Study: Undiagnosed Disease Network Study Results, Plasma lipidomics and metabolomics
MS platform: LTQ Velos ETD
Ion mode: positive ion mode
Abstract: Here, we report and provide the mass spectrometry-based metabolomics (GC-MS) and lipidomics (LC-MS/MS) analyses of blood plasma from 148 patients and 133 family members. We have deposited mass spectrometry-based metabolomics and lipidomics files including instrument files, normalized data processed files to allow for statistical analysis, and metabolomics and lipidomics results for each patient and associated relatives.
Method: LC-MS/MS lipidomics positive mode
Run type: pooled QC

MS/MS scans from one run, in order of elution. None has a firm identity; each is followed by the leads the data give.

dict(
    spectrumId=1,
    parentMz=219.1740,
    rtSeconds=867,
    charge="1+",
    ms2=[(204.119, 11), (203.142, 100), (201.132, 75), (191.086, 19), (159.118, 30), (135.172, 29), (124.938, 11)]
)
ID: Ion formula probably C15H23O+. A better scan would help confirm this.

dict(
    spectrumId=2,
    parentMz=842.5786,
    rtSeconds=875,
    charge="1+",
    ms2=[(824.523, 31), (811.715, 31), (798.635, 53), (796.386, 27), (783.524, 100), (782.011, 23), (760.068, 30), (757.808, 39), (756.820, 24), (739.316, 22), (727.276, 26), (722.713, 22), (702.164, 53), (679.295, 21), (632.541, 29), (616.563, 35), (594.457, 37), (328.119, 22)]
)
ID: Ion formula probably C50H76N5O6+. Another ion of the same compound would help confirm this.

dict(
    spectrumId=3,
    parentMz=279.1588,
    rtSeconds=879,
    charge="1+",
    ms2=[(262.177, 3), (220.971, 2), (149.023, 100, "C8H5O3+")]
)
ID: Likely formula C16H22O4 ([M+H]+, ion C16H23O4+). Likely class: Benzene and substituted derivatives.
Ranked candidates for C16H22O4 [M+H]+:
- Dibutyl phthalate, CCCCOC(=O)c1ccccc1C(=O)OCCCC: 27%
- Diisobutyl phthalate, CC(C)COC(=O)c1ccccc1C(=O)OCC(C)C: 7%
- Octyl hydrogen phthalate, CCCCCCCCOC(=O)c1ccccc1C(=O)O: 6%
- other: 60%

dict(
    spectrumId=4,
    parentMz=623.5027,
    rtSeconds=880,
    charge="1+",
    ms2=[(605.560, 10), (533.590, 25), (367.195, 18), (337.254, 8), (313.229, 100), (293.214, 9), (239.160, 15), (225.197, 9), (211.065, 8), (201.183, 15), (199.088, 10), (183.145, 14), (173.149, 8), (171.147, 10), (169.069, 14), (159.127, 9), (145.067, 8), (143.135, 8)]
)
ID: Ion formula C41H67O4+; adduct and structure open. A better scan would help confirm this. Some main peaks are unassigned, so the spectrum may be mixed.

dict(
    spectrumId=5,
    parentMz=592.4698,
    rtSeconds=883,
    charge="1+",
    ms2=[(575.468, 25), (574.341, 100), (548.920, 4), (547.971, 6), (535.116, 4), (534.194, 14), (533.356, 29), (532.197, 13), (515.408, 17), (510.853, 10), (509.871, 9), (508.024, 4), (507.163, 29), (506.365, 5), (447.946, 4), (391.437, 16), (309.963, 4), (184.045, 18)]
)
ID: Ion formula C32H67NO6P+; adduct and structure open. A better scan would help confirm this. Some main peaks are unassigned, so the spectrum may be mixed.

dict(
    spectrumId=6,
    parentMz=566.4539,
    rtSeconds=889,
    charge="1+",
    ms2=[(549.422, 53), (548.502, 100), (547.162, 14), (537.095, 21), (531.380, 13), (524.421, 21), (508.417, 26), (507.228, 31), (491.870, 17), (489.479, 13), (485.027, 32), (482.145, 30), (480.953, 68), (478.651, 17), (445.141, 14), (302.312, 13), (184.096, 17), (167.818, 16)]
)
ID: Ion formula C30H65NO6P+; adduct and structure open. A better scan would help confirm this.

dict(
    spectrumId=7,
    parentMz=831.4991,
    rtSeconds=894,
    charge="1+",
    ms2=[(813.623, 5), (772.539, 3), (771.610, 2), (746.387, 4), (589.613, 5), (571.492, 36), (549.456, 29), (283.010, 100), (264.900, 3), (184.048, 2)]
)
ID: Ion formula probably C41H77NaO13P+. A better scan would help confirm this.

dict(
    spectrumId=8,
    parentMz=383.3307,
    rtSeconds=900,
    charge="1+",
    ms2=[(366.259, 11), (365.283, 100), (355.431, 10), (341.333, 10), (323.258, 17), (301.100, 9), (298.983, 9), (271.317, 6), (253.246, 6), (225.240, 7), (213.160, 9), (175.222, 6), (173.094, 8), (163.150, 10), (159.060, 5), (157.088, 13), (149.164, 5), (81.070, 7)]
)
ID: By mass alone: 81.070 C6H9+. No confident formula. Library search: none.

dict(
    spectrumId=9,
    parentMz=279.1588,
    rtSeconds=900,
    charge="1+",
    ms2=[(262.180, 2), (220.972, 4), (149.023, 100, "C8H5O3+")]
)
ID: Likely formula C16H22O4 ([M+H]+, ion C16H23O4+). Likely class: Benzene and substituted derivatives.
Ranked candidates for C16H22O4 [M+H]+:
- Dibutyl phthalate, CCCCOC(=O)c1ccccc1C(=O)OCCCC: 30%
- Diisobutyl phthalate, CC(C)COC(=O)c1ccccc1C(=O)OCC(C)C: 11%
- MEHP, CCCCC(CC)COC(=O)c1ccccc1C(=O)O: 7%
- Octyl hydrogen phthalate, CCCCCCCCOC(=O)c1ccccc1C(=O)O: 5%
- other: 47%

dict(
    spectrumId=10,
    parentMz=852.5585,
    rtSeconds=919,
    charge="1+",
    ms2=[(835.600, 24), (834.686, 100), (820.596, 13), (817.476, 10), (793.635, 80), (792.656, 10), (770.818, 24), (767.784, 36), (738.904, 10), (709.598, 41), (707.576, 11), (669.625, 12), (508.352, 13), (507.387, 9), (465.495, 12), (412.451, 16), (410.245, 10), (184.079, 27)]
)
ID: Ion formula probably C43H83NO13P+. Another ion of the same compound would help confirm this. Some main peaks are unassigned, so the spectrum may be mixed.

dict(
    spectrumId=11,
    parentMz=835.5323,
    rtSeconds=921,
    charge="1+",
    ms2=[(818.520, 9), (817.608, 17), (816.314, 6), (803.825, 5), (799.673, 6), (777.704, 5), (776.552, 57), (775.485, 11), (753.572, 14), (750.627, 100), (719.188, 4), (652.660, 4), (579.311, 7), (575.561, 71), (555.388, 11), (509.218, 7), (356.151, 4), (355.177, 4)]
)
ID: Ion formula probably C43H80O13P+. A better scan would help confirm this. Some main peaks are unassigned, so the spectrum may be mixed.

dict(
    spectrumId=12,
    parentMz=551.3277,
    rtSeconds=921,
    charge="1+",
    ms2=[(495.266, 11, "C30H40O4P+ loss of C4H8"), (439.203, 100, "C26H32O4P+"), (383.140, 35, "C22H24O4P+"), (327.078, 5, "C18H16O4P+")]
)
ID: Tentatively bis(2,4-ditert-butylphenyl) phenyl phosphate, CC(C)(C)c1ccc(OP(=O)(Oc2ccccc2)Oc2ccc(C(C)(C)C)cc2C(C)(C)C)c(C(C)(C)C)c1 (C34H47O4P, [M+H]+). Likely class: Organic phosphoric acids and derivatives.
Ranked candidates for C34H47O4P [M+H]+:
- bis(2,4-ditert-butylphenyl) phenyl phosphate, CC(C)(C)c1ccc(OP(=O)(Oc2ccccc2)Oc2ccc(C(C)(C)C)cc2C(C)(C)C)c(C(C)(C)C)c1: 55%
- other: 45%

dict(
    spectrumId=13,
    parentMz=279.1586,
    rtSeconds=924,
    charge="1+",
    ms2=[(262.179, 3), (170.883, 2), (149.023, 100, "C8H5O3+")]
)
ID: Likely formula C16H22O4 ([M+H]+, ion C16H23O4+). Likely class: Benzene and substituted derivatives.
Ranked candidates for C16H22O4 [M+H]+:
- Dibutyl phthalate, CCCCOC(=O)c1ccccc1C(=O)OCCCC: 29%
- Diisobutyl phthalate, CC(C)COC(=O)c1ccccc1C(=O)OCC(C)C: 8%
- MEHP, CCCCC(CC)COC(=O)c1ccccc1C(=O)O: 5%
- Octyl hydrogen phthalate, CCCCCCCCOC(=O)c1ccccc1C(=O)O: 5%
- other: 53%

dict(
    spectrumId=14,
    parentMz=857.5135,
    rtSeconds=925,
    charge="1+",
    ms2=[(615.516, 8), (601.239, 3), (597.472, 80, "C35H65O7+"), (575.488, 33, "C33H67O7+"), (415.224, 2), (282.958, 100), (264.958, 2)]
)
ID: Ion formula probably C43H79NaO13P+. A better scan would help confirm this.

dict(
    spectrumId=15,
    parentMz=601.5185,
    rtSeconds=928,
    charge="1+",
    ms2=[(601.519, 100, "C39H69O4+ (precursor)"), (265.253, 20, "C18H33O+"), (263.237, 17, "C18H31O+"), (247.242, 8, "C18H31+"), (163.148, 9, "C12H19+"), (161.133, 7, "C12H17+"), (149.133, 14, "C11H17+"), (137.133, 8, "C10H17+"), (135.117, 22, "C10H15+"), (133.101, 8, "C10H13+"), (123.117, 18, "C9H15+"), (121.101, 22, "C9H13+"), (111.117, 8, "C8H15+"), (109.101, 31, "C8H13+"), (107.085, 10, "C8H11+"), (97.101, 15, "C7H13+"), (95.085, 44, "C7H11+"), (93.070, 12, "C7H9+")]
)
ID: Likely formula C39H70O5 ([M+H-H2O]+, ion C39H69O4+).

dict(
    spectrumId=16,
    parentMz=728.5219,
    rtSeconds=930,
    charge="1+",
    ms2=[(711.540, 4), (710.291, 5), (670.699, 2), (669.357, 2), (643.193, 2), (468.294, 2), (184.000, 100, "C3H7NO6P+")]
)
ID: Probably PC 32:3, C40H74NO8P, as [M+H]+. A better scan would help confirm this.

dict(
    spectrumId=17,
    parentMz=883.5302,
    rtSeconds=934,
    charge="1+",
    ms2=[(801.386, 3), (641.567, 8, "C46H73O+"), (623.468, 100, "C40H63O5+"), (601.436, 45, "C37H62O4P+"), (282.920, 95), (264.966, 2)]
)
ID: Probably PI 38:6, C47H79O13P, as [M+H]+. A better scan would help confirm this.

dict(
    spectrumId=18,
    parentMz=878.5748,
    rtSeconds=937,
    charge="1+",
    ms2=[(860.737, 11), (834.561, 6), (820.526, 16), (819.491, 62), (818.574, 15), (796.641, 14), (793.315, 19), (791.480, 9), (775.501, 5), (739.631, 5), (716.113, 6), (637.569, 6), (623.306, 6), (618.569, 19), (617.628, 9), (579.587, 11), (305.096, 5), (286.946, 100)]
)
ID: Ion formula probably C45H85NO13P+. Another ion of the same compound would help confirm this.

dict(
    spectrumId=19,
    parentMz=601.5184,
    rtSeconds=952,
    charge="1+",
    ms2=[(601.519, 100, "C39H69O4+ (precursor)"), (265.253, 9, "C18H33O+"), (263.237, 11, "C18H31O+"), (163.148, 12, "C12H19+"), (161.133, 7, "C12H17+"), (149.133, 10, "C11H17+"), (147.117, 6, "C11H15+"), (137.132, 8, "C10H17+"), (135.117, 17, "C10H15+"), (133.101, 7, "C10H13+"), (123.117, 18, "C9H15+"), (121.101, 20, "C9H13+"), (111.117, 6, "C8H15+"), (109.101, 28, "C8H13+"), (107.085, 13, "C8H11+"), (97.101, 12, "C7H13+"), (95.085, 47, "C7H11+"), (93.070, 14, "C7H9+")]
)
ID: Likely formula C39H70O5 ([M+H-H2O]+, ion C39H69O4+).

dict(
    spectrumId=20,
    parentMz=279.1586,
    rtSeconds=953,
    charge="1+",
    ms2=[(262.181, 3), (186.008, 2), (149.023, 100, "C8H5O3+")]
)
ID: Likely formula C16H22O4 ([M+H]+, ion C16H23O4+). Likely class: Benzene and substituted derivatives.
Ranked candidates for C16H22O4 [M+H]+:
- Dibutyl phthalate, CCCCOC(=O)c1ccccc1C(=O)OCCCC: 29%
- Diisobutyl phthalate, CC(C)COC(=O)c1ccccc1C(=O)OCC(C)C: 9%
- Octyl hydrogen phthalate, CCCCCCCCOC(=O)c1ccccc1C(=O)O: 6%
- other: 56%

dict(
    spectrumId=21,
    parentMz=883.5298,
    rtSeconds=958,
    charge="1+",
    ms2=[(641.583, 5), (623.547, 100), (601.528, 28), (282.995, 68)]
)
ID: Ion formula C45H81NaO13P+; adduct and structure open. A better scan would help confirm this.

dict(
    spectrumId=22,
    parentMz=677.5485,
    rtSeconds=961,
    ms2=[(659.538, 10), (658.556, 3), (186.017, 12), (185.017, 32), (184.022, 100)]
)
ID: Ion formula probably C37H76N2O6P+. What was isolated is the M+2 isotope of that ion.

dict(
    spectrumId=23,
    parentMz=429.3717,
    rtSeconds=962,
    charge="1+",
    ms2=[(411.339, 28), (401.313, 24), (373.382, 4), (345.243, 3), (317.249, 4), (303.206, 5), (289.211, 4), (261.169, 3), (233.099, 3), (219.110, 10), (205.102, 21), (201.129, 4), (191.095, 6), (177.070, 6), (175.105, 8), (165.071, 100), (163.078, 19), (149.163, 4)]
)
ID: Ion formula probably C29H49O2+.

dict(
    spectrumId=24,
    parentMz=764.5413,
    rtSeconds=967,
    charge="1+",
    ms2=[(610.565, 8), (592.544, 100, "C34H75NO4P+"), (591.583, 4), (570.588, 81), (569.624, 3), (522.341, 4), (448.386, 2), (194.988, 100)]
)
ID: Ion formula probably C40H79NO10P+. A better scan would help confirm this.

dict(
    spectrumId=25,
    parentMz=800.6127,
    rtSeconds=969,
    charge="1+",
    ms2=[(741.447, 8), (713.501, 8), (712.495, 6), (688.594, 7), (617.689, 5), (617.453, 100, "C34H66O7P+"), (595.474, 15, "C35H66NO4P+•"), (570.545, 7, "C35H72NO4+"), (569.840, 5), (505.483, 6), (403.068, 5), (387.476, 5), (372.101, 5), (345.190, 5), (301.073, 5), (184.073, 61, "C5H15NO4P+"), (179.045, 4), (146.982, 43)]
)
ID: Likely formula C45H86NO8P ([M+H]+, ion C45H87NO8P+). A better scan would help confirm this.
